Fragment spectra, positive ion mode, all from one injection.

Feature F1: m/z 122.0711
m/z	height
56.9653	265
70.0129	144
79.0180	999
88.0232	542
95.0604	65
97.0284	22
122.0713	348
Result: Ion formula probably C6H8N3+. May be an in-source fragment. Some main peaks are unassigned, so the spectrum may be mixed. Retention 7.2 min.

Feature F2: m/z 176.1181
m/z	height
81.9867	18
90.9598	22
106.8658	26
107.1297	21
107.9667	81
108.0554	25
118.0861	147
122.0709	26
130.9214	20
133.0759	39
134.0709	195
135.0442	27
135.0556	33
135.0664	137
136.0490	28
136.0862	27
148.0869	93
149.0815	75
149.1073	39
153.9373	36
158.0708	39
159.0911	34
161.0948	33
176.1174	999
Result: Ion formula probably C10H14N3+. Retention 7.2 min.

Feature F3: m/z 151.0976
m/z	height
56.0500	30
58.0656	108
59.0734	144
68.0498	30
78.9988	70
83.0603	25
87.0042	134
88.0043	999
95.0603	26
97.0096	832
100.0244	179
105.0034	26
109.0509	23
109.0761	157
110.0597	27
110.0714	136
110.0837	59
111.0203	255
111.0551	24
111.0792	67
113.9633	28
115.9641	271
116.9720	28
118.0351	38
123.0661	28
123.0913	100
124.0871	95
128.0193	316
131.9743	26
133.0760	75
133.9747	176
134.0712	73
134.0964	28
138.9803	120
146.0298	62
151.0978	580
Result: Ion formula probably C7H11N4+. The call may need more than this one scan. Retention 7.2 min.

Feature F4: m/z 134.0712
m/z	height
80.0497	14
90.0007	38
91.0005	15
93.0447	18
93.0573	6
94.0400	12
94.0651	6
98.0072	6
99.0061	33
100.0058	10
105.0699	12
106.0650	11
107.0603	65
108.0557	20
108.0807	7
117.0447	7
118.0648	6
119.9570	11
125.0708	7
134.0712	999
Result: Ion formula probably C7H8N3+. Retention 7.2 min.

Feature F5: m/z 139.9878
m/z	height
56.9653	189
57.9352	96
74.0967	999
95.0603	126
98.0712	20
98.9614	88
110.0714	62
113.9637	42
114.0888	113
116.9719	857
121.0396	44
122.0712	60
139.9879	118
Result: Likely inorganic or metal-containing ion. Estimated probability 0.80. Retention 7.2 min.

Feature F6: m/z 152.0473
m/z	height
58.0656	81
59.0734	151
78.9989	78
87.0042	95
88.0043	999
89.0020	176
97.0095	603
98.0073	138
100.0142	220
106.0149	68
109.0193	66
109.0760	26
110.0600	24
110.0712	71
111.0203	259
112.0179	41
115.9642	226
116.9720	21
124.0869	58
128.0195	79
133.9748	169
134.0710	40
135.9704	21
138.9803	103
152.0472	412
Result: Fragments with one fitting formula: 58.0656 C3H8N+. Retention 7.2 min.

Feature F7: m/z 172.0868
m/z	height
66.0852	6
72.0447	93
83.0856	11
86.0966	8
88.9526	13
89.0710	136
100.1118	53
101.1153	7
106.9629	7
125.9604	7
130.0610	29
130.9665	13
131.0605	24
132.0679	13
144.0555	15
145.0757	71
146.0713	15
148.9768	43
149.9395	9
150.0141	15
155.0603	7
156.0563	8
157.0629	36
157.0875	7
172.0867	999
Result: Mass differences fit HCN to 145.0757, C2H4 to 144.0555. Fragments with one fitting formula: 146.0713 C8H8N3+, 145.0757 C9H9N2+, 144.0555 C8H6N3+, 131.0605 C8H7N2+. Retention 7.2 min.

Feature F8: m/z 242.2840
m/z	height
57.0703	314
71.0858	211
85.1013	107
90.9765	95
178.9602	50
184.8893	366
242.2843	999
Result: Composition C16H36N+; not identified further. Class: Organonitrogen compounds. Estimated probability 1.00. Retention 7.2 min.
Peak assignments: m/z 57.0703 C4H9+; m/z 71.0858 C5H11+; m/z 85.1013 C6H13+; m/z 242.2843 precursor

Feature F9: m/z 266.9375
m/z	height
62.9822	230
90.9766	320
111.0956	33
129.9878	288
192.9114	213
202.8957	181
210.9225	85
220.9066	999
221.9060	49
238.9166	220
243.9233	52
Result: Likely inorganic or metal-containing ion. Estimated probability 0.80. Retention 7.2 min.

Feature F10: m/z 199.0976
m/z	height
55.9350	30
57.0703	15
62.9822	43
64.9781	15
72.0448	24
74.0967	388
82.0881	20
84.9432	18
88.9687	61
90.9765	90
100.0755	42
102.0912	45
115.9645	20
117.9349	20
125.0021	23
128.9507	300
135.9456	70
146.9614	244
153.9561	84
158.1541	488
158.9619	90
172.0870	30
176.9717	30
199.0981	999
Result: Fragments with one fitting formula: 172.0870 C10H10N3+. Retention 7.2 min.

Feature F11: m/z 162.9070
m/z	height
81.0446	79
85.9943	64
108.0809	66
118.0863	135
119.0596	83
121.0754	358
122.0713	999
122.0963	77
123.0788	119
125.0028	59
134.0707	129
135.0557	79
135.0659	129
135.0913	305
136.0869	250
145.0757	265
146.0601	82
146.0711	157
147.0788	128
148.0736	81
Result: No annotation. Retention 7.2 min.

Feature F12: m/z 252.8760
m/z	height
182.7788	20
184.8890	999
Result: Likely inorganic or metal-containing ion. Estimated probability 0.65. Retention 7.3 min.

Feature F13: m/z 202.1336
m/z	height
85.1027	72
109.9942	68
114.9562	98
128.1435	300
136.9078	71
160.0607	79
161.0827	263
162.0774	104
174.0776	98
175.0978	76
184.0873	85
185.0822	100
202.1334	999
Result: No annotation. Retention 7.3 min.

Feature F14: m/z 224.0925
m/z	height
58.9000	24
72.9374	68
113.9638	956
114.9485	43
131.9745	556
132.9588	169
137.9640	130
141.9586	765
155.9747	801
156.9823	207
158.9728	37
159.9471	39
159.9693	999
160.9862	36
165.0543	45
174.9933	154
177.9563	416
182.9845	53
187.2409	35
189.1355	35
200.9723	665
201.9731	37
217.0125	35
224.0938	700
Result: Likely inorganic or metal-containing ion. Estimated probability 0.80. Retention 7.3 min.

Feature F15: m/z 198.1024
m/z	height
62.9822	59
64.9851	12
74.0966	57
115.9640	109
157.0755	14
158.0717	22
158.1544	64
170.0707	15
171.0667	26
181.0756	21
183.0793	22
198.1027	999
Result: Mass differences fit NH3 to 181.0756, C2H4 to 170.0707. Fragments with one fitting formula: 170.0707 C10H8N3+, 157.0755 C10H9N2+, 74.0966 C4H12N+. Retention 7.3 min.

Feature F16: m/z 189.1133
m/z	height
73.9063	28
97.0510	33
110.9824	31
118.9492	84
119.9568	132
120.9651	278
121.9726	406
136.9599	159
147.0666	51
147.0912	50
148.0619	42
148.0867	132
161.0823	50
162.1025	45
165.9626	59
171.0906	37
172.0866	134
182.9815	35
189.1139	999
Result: Likely inorganic or metal-containing ion. Estimated probability 0.80. Retention 7.3 min.
